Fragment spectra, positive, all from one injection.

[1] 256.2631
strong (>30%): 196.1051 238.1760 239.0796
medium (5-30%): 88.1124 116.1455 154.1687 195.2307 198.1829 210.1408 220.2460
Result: Ion formula probably C16H34NO+. This scan alone may not settle the call. Much of the strong signal is not assigned to this ion. It comes off at 24.8 min.

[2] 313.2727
strong (>30%): 95.0854 [C7H11+] 97.1011 [C7H13+] 109.1011 [C8H13+] 111.1167 [C8H15+] 113.0959 [C7H13O+] 245.2257 [C18H29+ (CH8O3 lost)] 253.2520 [C17H33O+ (C2H4O2 lost)] 263.2365 [C18H31O+ (CH6O2 lost)] 281.2471 [C18H33O2+ (CH4O lost)] 299.2574 [C18H35O3+ (CH2 lost)]
Result: C19H37O3+; most likely C19H36O3 as [M+H]+. No structure assigned. It comes off at 24.4 min.

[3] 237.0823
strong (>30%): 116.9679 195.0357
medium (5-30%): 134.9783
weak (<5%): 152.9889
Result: Reads as calcium adduct ion (CaC8H21O3S+). It comes off at 23.9 min.

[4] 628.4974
strong (>30%): 133.0857 [C6H13O3+] 447.2236
medium (5-30%): 117.0906 [C6H13O2+] 164.9196 167.9793 177.1118 [C8H17O4+] 460.4095 508.2750 583.5125
Result: Tentatively CCCCCCCCCCCCCCOCCOCCOCCOCCOCCOCCOCCOCCOCCO or a related isomer (C32H66O10, [M+NH4]+). Class: Organooxygen compounds. It comes off at 23.5 min.
Ranked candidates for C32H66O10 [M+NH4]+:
  CCCCCCCCCCCCCCOCCOCCOCCOCCOCCOCCOCCOCCOCCO, p=0.41
  CCCCCCCCCCCCOCCCCOCCOCCOCCOCCOCCOCCOCCOCCO, p=0.05
  other, p=0.54

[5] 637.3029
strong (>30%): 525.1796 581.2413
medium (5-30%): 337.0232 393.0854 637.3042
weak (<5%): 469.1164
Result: Neutral losses: C4H8 to 581.2413. Candidate ion formulas, none certain: C27H50NaO15+ 0.45. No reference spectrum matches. It comes off at 24.0 min.

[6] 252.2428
strong (>30%): 138.0842 153.1439 180.1487 [C10H18N3+ (C5H12 lost)]
medium (5-30%): 140.1317 155.1369 180.8396
weak (<5%): 113.0338
Result: C15H30N3+; most likely C15H29N3 as [M+H]+. No structure assigned. This scan alone may not settle the call. It comes off at 25.2 min.

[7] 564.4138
strong (>30%): 480.3578 [C30H46N3O2+ (C5H8O lost)] 564.4145 [precursor]
medium (5-30%): 424.2950 [C26H38N3O2+] 508.3528 [C31H46N3O3+ (C4H8 lost)]
Result: Ion formula probably C35H54N3O3+. It comes off at 24.7 min.

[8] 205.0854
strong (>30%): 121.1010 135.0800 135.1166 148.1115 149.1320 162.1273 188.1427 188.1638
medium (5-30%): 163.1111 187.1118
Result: Ion formula probably C12H13O3+. The call may need more than this one scan. It comes off at 25.1 min.

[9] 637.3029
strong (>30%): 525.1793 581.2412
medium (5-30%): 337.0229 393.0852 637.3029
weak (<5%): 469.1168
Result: Neutral losses: C4H8 to 581.2412. Candidate ion formulas, none certain: C27H50NaO15+ 0.49. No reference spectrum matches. It comes off at 25.0 min.

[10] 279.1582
strong (>30%): 149.0230 [C8H5O3+]
Result: C16H23O4+; most likely C16H22O4 as [M+H]+. No structure assigned. Class: Benzene and substituted derivatives. It comes off at 23.9 min.
Ranked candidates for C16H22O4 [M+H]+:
  Dibutyl phthalate, CCCCOC(=O)c1ccccc1C(=O)OCCCC, p=0.27
  Diisobutyl phthalate, CC(C)COC(=O)c1ccccc1C(=O)OCC(C)C, p=0.06
  Octyl hydrogen phthalate, CCCCCCCCOC(=O)c1ccccc1C(=O)O, p=0.06
  other, p=0.61

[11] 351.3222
strong (>30%): 351.3224 [precursor]
medium (5-30%): 127.0725 239.1976 [C11H23N6+]
Result: C19H39N6+; most likely C19H38N6 as [M+H]+. No structure assigned. It comes off at 23.3 min.
Ranked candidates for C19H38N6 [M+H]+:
  CC(C)(C)CC(C)(C)Nc1nc(N)nc(NC(C)(C)CC(C)(C)C)n1 (in silico), p=0.18
  other, p=0.82

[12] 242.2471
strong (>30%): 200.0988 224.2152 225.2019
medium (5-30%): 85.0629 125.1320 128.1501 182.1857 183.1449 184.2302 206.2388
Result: Ion formula probably C15H32NO+. Much of the strong signal is not assigned to this ion. It comes off at 23.6 min.

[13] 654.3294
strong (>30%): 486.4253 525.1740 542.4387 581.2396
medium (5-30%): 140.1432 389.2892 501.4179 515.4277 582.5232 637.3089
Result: Ion formula probably C33H54NO8P2+. The call may need more than this one scan. It comes off at 24.0 min.

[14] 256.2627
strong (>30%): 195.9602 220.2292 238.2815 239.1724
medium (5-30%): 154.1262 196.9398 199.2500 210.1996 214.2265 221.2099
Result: Ion formula probably C16H34NO+. Much of the strong signal is not assigned to this ion. It comes off at 23.7 min.

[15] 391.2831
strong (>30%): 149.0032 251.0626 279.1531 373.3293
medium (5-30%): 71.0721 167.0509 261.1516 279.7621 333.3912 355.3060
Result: Ion formula probably C24H39O4+. Much of the strong signal is not assigned to this ion. It comes off at 23.9 min.

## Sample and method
Organism: Homo sapiens
Acquired on: LTQ Orbitrap Velos
Study design: Primary human airway epithelial cells were infected with icMERS-CoV or mock-infected and collected over a time course (0 to 48 h) for lipidomics. The design allows comparison of infected versus mock cells at matched time points.
Sample metadata: method: lipidomics, positive mode, LTQ Orbitrap Velos, HSS T3 column; extract: MPLEx chloroform/methanol, organic phase; material: primary human airway epithelial cells; time: 48 h; treatment: mock infection
Title: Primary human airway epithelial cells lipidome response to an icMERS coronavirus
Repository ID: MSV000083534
